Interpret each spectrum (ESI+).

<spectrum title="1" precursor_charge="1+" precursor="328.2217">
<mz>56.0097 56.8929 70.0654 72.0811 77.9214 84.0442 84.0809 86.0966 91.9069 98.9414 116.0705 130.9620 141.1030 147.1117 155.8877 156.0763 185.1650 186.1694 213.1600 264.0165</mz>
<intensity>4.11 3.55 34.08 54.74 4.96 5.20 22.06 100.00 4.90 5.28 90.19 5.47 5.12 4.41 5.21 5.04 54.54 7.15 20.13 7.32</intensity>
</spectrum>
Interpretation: [M+H]+ of C16H29N3O4; a weak lead is Leu-Val-Pro, CC(C)CC(N)C(=O)NC(C(=O)N1CCCC1C(=O)O)C(C)C or something close to it. Likely class: Carboxylic acids and derivatives. Elutes at 1.9 min.
Structure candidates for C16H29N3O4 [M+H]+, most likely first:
  Ile-Val-Pro, CCC(C)C(N)C(=O)NC(C(=O)N1CCCC1C(=O)O)C(C)C (0.10)
  Val-Ile-Pro, CCC(C)C(NC(=O)C(N)C(C)C)C(=O)N1CCCC1C(=O)O (0.08)
  Leu-Val-Pro, CC(C)CC(N)C(=O)NC(C(=O)N1CCCC1C(=O)O)C(C)C (0.06)
  Val-Leu-Pro, CC(C)CC(NC(=O)C(N)C(C)C)C(=O)N1CCCC1C(=O)O (0.04)
  not listed (0.72)
Annotated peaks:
  70.0654: C4H8N+
  72.0811: C4H10N+
  84.0442: C4H6NO+
  84.0809: C5H10N+
  86.0966: C5H12N+
  116.0705: C5H10NO2+
  141.1030: C7H13N2O+
  156.0763: C6H10N3O2+
  185.1650: C10H21N2O+
  213.1600: C11H21N2O2+

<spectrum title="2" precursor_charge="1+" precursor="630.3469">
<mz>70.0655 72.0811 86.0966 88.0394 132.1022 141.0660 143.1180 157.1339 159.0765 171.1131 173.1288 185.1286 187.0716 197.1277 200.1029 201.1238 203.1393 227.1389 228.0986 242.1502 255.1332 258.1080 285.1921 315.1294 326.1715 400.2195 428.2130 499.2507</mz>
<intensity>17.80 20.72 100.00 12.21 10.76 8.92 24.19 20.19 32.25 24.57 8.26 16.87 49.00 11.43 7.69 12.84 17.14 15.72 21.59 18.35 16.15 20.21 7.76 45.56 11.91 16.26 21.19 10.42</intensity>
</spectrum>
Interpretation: Ion C27H48N7O10+, likely [M+H]+ of C27H47N7O10; structure open. Elutes at 3.0 min.
Annotated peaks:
  70.0655: C4H8N+
  72.0811: C4H10N+
  86.0966: C5H12N+
  88.0394: C3H6NO2+
  132.1022: C6H14NO2+
  141.0660: C6H9N2O2+
  143.1180: C7H15N2O+
  157.1339: C8H17N2O+
  159.0765: C6H11N2O3+
  171.1131: C8H15N2O2+
  173.1288: C8H17N2O2+
  185.1286: C9H17N2O2+
  187.0716: C7H11N2O4+
  200.1029: C8H14N3O3+
  201.1238: C9H17N2O3+
  203.1393: C9H19N2O3+
  227.1389: C11H19N2O3+
  242.1502: C11H20N3O3+
  258.1080: C10H16N3O5+
  285.1921: C13H25N4O3+
  428.2130: C18H30N5O7+
  499.2507: C21H35N6O8+

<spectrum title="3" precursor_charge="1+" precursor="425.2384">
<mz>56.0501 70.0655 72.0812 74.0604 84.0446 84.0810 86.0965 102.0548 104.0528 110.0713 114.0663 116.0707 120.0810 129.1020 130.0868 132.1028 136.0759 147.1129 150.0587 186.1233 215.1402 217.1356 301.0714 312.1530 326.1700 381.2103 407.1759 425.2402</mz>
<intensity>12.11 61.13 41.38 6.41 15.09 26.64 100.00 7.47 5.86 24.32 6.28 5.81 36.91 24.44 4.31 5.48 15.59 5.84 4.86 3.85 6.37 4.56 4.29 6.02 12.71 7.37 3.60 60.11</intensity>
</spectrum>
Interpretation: By mass alone: 147.1129 C6H15N2O2+, 136.0759 C8H10NO+, 120.0810 C8H10N+, 116.0707 C5H10NO2+, 114.0663 C4H8N3O+, 110.0713 C5H8N3+, 102.0548 C4H8NO2+, 86.0965 C5H12N+, 84.0810 C5H10N+, 84.0446 C4H6NO+, 74.0604 C3H8NO+, 72.0812 C4H10N+, 70.0655 C4H8N+, 56.0501 C3H6N+. Possible markers: 136.0759 (tyrosine immonium), 120.0810 (phenylalanine immonium), 110.0713 (histidine immonium). Formula: undetermined. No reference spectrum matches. Elutes at 2.5 min.

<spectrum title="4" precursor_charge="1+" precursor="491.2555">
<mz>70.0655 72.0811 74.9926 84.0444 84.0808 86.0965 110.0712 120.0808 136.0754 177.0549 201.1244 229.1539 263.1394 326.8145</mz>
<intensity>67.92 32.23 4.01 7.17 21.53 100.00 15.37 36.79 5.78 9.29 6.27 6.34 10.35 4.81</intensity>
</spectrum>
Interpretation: By mass alone: 120.0808 C8H10N+, 110.0712 C5H8N3+, 86.0965 C5H12N+, 84.0808 C5H10N+, 84.0444 C4H6NO+, 72.0811 C4H10N+, 70.0655 C4H8N+. Possible markers: 120.0808 (phenylalanine immonium), 110.0712 (histidine immonium), 86.0965 (leucine or isoleucine immonium). Formula: undetermined. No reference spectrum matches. Elutes at 3.3 min.

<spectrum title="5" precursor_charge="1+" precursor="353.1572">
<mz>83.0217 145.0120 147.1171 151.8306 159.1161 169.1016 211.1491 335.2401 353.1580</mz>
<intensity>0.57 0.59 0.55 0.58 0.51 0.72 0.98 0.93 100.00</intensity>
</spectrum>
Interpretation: Tentative composition C16H26NaO7+. This ion alone may not settle the call. Elutes at 4.9 min.

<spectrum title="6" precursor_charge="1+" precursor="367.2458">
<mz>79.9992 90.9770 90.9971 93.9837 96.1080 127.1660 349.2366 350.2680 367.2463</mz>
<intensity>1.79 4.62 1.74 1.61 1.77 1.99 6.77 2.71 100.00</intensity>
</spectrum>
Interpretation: [M+Na]+ of C19H36O5; a weak lead is bempedoic acid, CC(C)(CCCCCC(O)CCCCCC(C)(C)C(=O)O)C(=O)O or something close to it. Elutes at 4.3 min.

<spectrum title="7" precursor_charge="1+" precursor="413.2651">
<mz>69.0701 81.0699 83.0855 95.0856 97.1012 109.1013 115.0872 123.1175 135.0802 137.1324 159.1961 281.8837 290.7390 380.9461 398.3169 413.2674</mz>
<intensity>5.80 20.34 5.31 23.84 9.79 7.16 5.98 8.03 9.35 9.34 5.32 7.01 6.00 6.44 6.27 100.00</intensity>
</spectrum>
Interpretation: By mass alone: 137.1324 C10H17+, 123.1175 C9H15+, 115.0872 C5H11N2O+, 109.1013 C8H13+, 97.1012 C7H13+, 95.0856 C7H11+, 83.0855 C6H11+, 81.0699 C6H9+, 69.0701 C5H9+. Ranked ion formulas (unconfirmed): C21H37N2O6+ 0.40. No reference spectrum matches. Elutes at 5.7 min.

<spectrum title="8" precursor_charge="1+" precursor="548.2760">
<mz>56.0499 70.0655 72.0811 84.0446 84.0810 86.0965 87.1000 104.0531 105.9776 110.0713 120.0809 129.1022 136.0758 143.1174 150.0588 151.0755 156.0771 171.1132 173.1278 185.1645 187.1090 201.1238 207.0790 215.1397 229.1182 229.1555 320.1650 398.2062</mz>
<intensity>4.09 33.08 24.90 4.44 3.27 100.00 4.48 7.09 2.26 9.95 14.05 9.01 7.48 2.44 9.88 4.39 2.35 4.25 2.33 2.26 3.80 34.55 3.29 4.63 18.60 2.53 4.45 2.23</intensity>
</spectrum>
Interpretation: By mass alone: 136.0758 C8H10NO+, 120.0809 C8H10N+, 110.0713 C5H8N3+, 86.0965 C5H12N+, 72.0811 C4H10N+, 70.0655 C4H8N+. Possible markers: 86.0965 (leucine or isoleucine immonium), 70.0655 (proline immonium). Ranked ion formulas (unconfirmed): C31H38N3O6+ 0.30. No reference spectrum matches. Elutes at 3.1 min.

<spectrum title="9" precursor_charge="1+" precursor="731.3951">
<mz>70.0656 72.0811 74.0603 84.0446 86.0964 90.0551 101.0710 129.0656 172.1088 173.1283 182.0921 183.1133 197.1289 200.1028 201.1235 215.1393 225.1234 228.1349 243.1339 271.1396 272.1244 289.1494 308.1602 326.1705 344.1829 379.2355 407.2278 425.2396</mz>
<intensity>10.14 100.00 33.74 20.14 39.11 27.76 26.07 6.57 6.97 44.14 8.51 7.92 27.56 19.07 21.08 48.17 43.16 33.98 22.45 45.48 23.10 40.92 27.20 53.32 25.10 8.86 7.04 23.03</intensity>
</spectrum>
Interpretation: Tentative composition C36H55N6O10+. This ion alone may not settle the call. Elutes at 2.5 min.
Annotated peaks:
  70.0656: C4H8N+
  72.0811: C4H10N+
  74.0603: C3H8NO+
  84.0446: C4H6NO+
  86.0964: C5H12N+
  90.0551: C3H8NO2+
  101.0710: C4H9N2O+
  129.0656: C5H9N2O2+
  172.1088: C7H14N3O2+
  173.1283: C8H17N2O2+
  182.0921: C8H12N3O2+
  183.1133: C9H15N2O2+
  197.1289: C10H17N2O2+
  200.1028: C8H14N3O3+
  201.1235: C9H17N2O3+
  215.1393: C10H19N2O3+
  225.1234: C11H17N2O3+
  228.1349: C10H18N3O3+
  243.1339: C11H19N2O4+
  272.1244: C11H18N3O5+
  308.1602: C15H22N3O4+
  326.1705: C15H24N3O5+
  344.1829: C15H26N3O6+
  379.2355: C19H31N4O4+

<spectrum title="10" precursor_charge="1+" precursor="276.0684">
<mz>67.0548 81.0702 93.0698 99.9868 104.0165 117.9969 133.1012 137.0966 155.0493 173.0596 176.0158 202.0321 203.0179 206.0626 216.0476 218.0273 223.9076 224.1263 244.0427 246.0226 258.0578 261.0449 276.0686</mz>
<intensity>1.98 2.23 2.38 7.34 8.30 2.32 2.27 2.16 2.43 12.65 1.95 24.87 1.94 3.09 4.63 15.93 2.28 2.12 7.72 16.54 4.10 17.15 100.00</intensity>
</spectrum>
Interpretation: Ion C14H14NO3S+, likely [M+H]+ of C14H13NO3S; structure open. Elutes at 4.7 min.
Annotated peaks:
  67.0548: C5H7+
  81.0702: C6H9+
  93.0698: C7H9+
  104.0165: C3H6NOS+
  117.9969: C3H4NO2S+
  155.0493: C11H7O+
  173.0596: C11H9O2+
  176.0158: C9H6NOS+
  202.0321: C11H8NOS+ (C3H6O2 lost)
  216.0476: C12H10NOS+ (C2H4O2 lost)
  218.0273: C11H8NO2S+ (C3H6O lost)
  244.0427: C13H10NO2S+ (CH4O lost)
  246.0226: C12H8NO3S+ (C2H6 lost)
  258.0578: C14H12NO2S+ (H2O lost)
  261.0449: C13H11NO3S+•
  276.0686: C14H14NO3S+ precursor

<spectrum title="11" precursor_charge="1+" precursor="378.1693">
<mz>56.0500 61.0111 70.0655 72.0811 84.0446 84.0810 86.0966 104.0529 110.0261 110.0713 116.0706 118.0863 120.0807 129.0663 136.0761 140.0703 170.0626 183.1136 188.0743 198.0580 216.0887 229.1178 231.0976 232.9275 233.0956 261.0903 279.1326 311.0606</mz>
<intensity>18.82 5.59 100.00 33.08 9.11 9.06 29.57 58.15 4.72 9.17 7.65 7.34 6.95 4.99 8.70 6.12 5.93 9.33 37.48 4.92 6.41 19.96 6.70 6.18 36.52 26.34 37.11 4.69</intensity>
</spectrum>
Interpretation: Tentative composition C15H28N3O6S+. This spectrum alone may not be enough to confirm it. Elutes at 1.9 min.
Structure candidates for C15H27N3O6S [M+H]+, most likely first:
  Glu-Val-Met, CSCCC(NC(=O)C(NC(=O)C(N)CCC(=O)O)C(C)C)C(=O)O (0.08)
  Val-Glu-Met, CSCCC(NC(=O)C(CCC(=O)O)NC(=O)C(N)C(C)C)C(=O)O (0.07)
  not listed (0.85)
Annotated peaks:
  56.0500: C3H6N+
  61.0111: C2H5S+
  70.0655: C4H8N+
  72.0811: C4H10N+
  84.0446: C4H6NO+
  84.0810: C5H10N+
  86.0966: C5H12N+
  104.0529: C4H10NS+
  110.0713: C5H8N3+
  116.0706: C5H10NO2+
  118.0863: C5H12NO2+
  120.0807: C8H10N+
  129.0663: C5H9N2O2+
  136.0761: C8H10NO+
  140.0703: C7H10NO2+
  170.0626: C8H12NOS+
  183.1136: C9H15N2O2+
  188.0743: C8H14NO2S+
  198.0580: C9H12NO2S+
  229.1178: C10H17N2O4+
  231.0976: C9H15N2O5+
  233.0956: C9H17N2O3S+
  261.0903: C10H17N2O4S+

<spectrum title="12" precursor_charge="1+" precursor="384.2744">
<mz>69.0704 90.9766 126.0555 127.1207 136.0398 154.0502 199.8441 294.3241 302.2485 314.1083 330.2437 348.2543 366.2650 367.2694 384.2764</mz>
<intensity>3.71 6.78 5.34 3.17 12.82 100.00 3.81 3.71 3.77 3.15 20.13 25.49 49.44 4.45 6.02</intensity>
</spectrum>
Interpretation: Ion C21H38NO5+, likely [M+H]+ of C21H37NO5; structure open. Elutes at 7.3 min.
Annotated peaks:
  126.0555: C6H8NO2+
  136.0398: C7H6NO2+
  154.0502: C7H8NO3+
  330.2437: C21H32NO2+ (3 H2O lost)
  348.2543: C21H34NO3+ (2 H2O lost)
  366.2650: C21H36NO4+ (H2O lost)
  384.2764: C21H38NO5+ precursor
